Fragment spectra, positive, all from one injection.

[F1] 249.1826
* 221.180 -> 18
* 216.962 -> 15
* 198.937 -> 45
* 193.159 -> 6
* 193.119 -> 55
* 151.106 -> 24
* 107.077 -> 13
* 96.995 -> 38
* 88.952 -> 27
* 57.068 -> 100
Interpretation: Losses from the precursor: C4H8 to 193.119. No confident formula. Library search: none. RT 16.7 min.

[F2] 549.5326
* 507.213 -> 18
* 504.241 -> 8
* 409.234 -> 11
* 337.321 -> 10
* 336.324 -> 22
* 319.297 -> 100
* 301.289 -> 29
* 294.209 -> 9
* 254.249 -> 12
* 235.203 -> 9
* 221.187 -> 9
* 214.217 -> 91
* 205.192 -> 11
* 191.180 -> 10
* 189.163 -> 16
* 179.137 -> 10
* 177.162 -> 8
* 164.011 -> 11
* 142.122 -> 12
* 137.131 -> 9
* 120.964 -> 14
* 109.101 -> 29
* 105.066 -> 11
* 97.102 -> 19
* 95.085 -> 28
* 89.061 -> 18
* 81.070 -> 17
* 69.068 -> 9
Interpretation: Candidate ion formulas, none certain: C35H69N2O2+, score 0.50. Under C35H69N2O2+: main product ions: 337.321 C21H41N2O+, 336.324 C22H42NO+, 319.297 C22H39O+, 301.289 C22H37+, 235.203 C16H27O+, 214.217 C13H28NO+, 205.192 C15H25+, 191.180 C14H23+, 189.163 C14H21+, 177.162 C13H21+, 142.122 C8H16NO+, 137.131 C10H17+, 109.101 C8H13+, 105.066 C3H9N2O2+, 95.085 C7H11+, 81.070 C6H9+, 69.068 C5H9+. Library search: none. RT 16.8 min.

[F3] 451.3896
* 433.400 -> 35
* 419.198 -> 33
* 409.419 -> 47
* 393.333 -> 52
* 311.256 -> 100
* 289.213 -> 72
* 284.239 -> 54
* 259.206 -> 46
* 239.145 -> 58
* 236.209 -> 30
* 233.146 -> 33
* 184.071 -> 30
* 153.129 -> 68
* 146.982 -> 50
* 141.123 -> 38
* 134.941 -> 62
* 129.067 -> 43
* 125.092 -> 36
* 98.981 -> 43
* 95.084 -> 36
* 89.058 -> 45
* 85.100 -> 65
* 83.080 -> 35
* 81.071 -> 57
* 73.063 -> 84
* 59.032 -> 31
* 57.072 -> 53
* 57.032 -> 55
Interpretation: Candidate ion formulas, none certain: C27H51N2O3+, score 0.10. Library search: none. RT 16.7 min.

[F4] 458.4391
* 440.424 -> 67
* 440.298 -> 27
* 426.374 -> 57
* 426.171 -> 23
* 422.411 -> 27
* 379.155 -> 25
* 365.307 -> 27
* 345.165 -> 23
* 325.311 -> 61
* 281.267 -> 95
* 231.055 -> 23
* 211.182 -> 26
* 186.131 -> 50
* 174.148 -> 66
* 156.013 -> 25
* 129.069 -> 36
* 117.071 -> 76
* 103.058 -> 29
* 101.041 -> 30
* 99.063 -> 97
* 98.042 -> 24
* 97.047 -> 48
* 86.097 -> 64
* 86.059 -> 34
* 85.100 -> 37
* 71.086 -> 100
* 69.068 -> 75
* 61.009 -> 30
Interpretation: No confident formula. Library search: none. RT 16.8 min.

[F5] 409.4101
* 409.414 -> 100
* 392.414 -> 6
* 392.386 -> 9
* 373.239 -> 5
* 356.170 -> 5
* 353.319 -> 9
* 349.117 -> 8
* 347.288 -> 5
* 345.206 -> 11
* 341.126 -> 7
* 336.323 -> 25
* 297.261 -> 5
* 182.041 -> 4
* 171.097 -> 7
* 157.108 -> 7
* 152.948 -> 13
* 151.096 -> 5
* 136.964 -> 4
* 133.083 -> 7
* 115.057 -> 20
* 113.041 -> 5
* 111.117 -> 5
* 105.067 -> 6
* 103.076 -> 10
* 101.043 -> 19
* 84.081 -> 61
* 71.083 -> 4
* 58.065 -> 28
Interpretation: No confident formula. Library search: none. RT 16.5 min.

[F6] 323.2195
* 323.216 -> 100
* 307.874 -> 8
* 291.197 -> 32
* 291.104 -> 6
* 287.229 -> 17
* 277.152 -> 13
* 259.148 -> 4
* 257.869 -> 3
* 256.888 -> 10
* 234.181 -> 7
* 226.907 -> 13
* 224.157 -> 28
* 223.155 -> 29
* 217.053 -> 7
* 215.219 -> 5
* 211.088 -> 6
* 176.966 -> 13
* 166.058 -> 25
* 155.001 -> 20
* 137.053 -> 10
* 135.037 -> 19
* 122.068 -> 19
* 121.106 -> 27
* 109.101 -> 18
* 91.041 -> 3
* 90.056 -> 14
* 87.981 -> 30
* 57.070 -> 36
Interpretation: Composition C17H32NaO4+; not identified further. Another ion of the same compound would help confirm this. Much of the strong signal is not assigned to this ion. RT 16.8 min.

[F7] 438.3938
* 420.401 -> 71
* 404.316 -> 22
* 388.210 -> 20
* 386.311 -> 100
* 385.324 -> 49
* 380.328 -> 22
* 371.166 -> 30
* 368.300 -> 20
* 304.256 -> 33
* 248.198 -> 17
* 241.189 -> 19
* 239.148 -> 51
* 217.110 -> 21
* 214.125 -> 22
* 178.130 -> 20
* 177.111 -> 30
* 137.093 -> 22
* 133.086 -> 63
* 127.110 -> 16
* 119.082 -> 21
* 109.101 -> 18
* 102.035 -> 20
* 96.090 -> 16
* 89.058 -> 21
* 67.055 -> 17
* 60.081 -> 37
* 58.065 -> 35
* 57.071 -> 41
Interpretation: No confident formula. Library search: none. RT 16.7 min.

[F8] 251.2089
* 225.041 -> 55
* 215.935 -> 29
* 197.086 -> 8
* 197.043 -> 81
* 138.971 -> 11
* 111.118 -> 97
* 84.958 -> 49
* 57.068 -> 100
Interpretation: Composition C13H28N2NaO+; not identified further. Another ion of the same compound would help confirm this. RT 16.5 min.

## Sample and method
Organism: Mus musculus
Mass spectrometer: 6545 Q-TOF LC/MS
Study design: Bronchoalveolar lavage fluid from mice with or without induced acute respiratory distress syndrome (ARDS) was profiled by untargeted metabolomics. ARDS mice were treated with engineered extracellular vesicles carrying IL10 or IL4, compared with LPS-only and sham groups and healthy controls.
Material: bronchoalveolar lavage fluid
Extract: chloroform-methanol-water (1:3:1)
Latitude and longitude as deposited: 40.00 N, 83.02 W
Health: ARDS model
Treatment: LPS ARDS plus IL10 engineered EVs
Data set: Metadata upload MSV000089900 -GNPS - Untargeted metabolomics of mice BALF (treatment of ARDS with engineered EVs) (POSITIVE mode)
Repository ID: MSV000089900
